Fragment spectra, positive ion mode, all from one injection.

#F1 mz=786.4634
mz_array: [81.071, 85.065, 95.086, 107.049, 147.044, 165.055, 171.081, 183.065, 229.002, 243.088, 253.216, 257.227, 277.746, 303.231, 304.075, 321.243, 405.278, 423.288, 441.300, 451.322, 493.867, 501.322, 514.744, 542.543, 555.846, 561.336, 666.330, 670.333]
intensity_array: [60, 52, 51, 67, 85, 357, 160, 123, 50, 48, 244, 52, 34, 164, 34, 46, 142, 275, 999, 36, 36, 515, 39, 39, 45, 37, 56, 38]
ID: Ion formula probably C40H68NO14+. (p = 0.60). RT 488 s.
Fragment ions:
- 81.071 C6H9+
- 85.065 C5H9O+
- 95.086 C7H11+
- 107.049 C7H7O+
- 147.044 C9H7O2+
- 165.055 C9H9O3+
- 171.081 C12H11O+
- 183.065 C9H11O4+
- 243.088 C11H15O6+
- 253.216 C16H29O2+
- 257.227 C19H29+
- 303.231 C20H31O2+
- 321.243 C20H33O3+
- 405.278 C28H37O2+
- 423.288 C28H39O3+
- 441.300 C28H41O4+
- 501.322 C30H45O6+

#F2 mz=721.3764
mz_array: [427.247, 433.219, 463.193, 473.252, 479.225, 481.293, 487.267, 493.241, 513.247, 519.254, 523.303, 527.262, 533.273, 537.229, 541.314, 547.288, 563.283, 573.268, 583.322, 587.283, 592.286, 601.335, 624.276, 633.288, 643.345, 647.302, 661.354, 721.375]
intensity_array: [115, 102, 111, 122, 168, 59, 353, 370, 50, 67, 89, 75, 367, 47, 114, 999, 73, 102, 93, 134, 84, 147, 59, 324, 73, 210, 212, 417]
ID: C36H58NaO13+; most likely C36H58O13 as [M+Na]+. No structure assigned. (p = 0.77). RT 489 s.
Fragment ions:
- 433.219 C22H34NaO7+
- 463.193 C22H32NaO9+
- 479.225 C23H36NaO9+
- 481.293 C28H42NaO5+
- 513.247 C27H38NaO8+
- 519.254 C26H40NaO9+
- 523.303 C30H44NaO6+
- 527.262 C28H40NaO8+
- 537.229 C25H38NaO11+
- 541.314 C30H46NaO7+
- 573.268 C29H42NaO10+
- 583.322 C32H48NaO8+
- 587.283 C30H44NaO10+
- 633.288 C31H46NaO12+
- 647.302 C32H48NaO12+
- 661.354 C34H54NaO11+
- 721.375 C36H58NaO13+ precursor

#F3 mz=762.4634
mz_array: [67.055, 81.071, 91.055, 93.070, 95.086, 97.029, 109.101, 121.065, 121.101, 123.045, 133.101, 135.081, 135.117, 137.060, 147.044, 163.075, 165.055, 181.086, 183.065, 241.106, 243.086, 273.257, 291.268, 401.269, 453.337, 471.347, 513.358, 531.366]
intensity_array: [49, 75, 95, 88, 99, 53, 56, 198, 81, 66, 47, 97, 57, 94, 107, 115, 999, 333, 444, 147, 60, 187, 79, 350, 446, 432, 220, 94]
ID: Small ions: 135.117 C10H15+, 135.081 C9H11O+, 123.045 C7H7O2+, 121.101 C9H13+, 121.065 C8H9O+, 109.101 C8H13+, 97.029 C5H5O2+, 95.086 C7H11+, 93.070 C7H9+, 91.055 C7H7+, 81.071 C6H9+. RT 489 s.

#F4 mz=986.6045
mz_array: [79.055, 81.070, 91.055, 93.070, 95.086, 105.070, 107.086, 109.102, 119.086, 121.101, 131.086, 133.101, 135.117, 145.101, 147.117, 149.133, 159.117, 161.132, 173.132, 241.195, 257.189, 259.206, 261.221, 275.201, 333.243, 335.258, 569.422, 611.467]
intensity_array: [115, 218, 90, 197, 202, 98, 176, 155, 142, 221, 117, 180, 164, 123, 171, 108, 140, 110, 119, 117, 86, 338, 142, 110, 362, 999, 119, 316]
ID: Small ions: 173.132 C13H17+, 161.132 C12H17+, 159.117 C12H15+, 149.133 C11H17+, 147.117 C11H15+, 145.101 C11H13+, 135.117 C10H15+, 133.101 C10H13+, 131.086 C10H11+, 121.101 C9H13+, 119.086 C9H11+, 109.102 C8H13+, 107.086 C8H11+, 105.070 C8H9+, 95.086 C7H11+, 93.070 C7H9+, 91.055 C7H7+, 81.070 C6H9+, 79.055 C6H7+. RT 489 s.

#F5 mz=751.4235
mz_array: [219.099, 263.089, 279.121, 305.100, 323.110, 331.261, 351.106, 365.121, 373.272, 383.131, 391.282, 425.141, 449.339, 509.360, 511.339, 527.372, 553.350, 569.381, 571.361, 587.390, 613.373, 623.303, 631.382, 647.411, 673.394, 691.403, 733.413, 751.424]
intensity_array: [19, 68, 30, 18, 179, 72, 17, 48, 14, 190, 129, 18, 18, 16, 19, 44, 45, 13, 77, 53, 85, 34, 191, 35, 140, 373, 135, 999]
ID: Ion formula probably C38H64NaO13+. This scan alone may not settle the call. (p = 0.79). RT 490 s.
Fragment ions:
- 219.099 C11H16NaO3+
- 263.089 C12H16NaO5+
- 279.121 C13H20NaO5+
- 305.100 C14H18NaO6+
- 323.110 C14H20NaO7+
- 331.261 C20H36NaO2+
- 365.121 C16H22NaO8+
- 383.131 C16H24NaO9+
- 391.282 C22H40NaO4+
- 425.141 C18H26NaO10+
- 449.339 C29H46NaO2+
- 509.360 C31H50NaO4+
- 511.339 C30H48NaO5+
- 553.350 C32H50NaO6+
- 571.361 C32H52NaO7+
- 587.390 C33H56NaO7+
- 623.303 C30H48NaO12+
- 647.411 C35H60NaO9+
- 691.403 C36H60NaO11+
- 733.413 C38H62NaO12+
- 751.424 C38H64NaO13+ precursor

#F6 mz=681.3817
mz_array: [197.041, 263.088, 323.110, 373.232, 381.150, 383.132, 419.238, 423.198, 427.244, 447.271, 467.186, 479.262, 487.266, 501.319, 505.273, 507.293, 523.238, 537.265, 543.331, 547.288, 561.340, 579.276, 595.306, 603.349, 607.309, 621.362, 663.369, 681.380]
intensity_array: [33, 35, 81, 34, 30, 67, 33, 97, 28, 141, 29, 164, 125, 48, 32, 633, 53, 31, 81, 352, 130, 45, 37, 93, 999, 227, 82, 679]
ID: Ion formula probably C34H58NaO12+. (p = 0.51). RT 491 s.
Fragment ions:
- 323.110 C14H20NaO7+
- 383.132 C16H24NaO9+
- 423.198 C20H32NaO8+
- 447.271 C24H40NaO6+
- 487.266 C26H40NaO7+
- 501.319 C28H46NaO6+
- 547.288 C28H44NaO9+
- 579.276 C28H44NaO11+
- 603.349 C32H52NaO9+
- 607.309 C30H48NaO11+
- 621.362 C32H54NaO10+
- 663.369 C34H56NaO11+
- 681.380 C34H58NaO12+ precursor

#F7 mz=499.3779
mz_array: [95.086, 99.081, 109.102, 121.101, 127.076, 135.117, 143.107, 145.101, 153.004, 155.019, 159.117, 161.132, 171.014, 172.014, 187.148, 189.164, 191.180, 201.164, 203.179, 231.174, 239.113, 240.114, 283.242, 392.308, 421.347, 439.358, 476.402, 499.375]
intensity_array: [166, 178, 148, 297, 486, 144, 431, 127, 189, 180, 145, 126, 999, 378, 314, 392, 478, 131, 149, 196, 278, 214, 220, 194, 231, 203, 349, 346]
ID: Ion formula C32H51O4+; adduct and structure open. (p = 0.95). RT 494 s.
Fragment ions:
- 95.086 C7H11+
- 99.081 C6H11O+
- 109.102 C8H13+
- 121.101 C9H13+
- 127.076 C7H11O2+
- 135.117 C10H15+
- 143.107 C8H15O2+
- 145.101 C11H13+
- 159.117 C12H15+
- 161.132 C12H17+
- 187.148 C14H19+
- 189.164 C14H21+
- 191.180 C14H23+
- 201.164 C15H21+
- 203.179 C15H23+
- 231.174 C16H23O+
- 240.114 C16H16O2+•
- 283.242 C21H31+
- 392.308 C28H40O+•
- 421.347 C30H45O+
- 439.358 C30H47O2+
- 499.375 C32H51O4+ precursor

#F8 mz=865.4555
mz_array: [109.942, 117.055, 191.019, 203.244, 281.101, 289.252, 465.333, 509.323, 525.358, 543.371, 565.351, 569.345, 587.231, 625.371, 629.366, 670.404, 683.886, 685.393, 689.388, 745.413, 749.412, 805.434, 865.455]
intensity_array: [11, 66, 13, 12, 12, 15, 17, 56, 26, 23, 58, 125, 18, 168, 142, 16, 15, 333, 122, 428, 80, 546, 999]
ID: Precursor loses C2H4O2 to 805.434, C6H12O6 to 685.393. Small ions: 117.055 C5H9O3+. RT 494 s.

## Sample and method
Organism: Betula populifolia
Instrument: Orbitrap Fusion
Sample: setting: botanical garden, adult live plants; material: stem
Project: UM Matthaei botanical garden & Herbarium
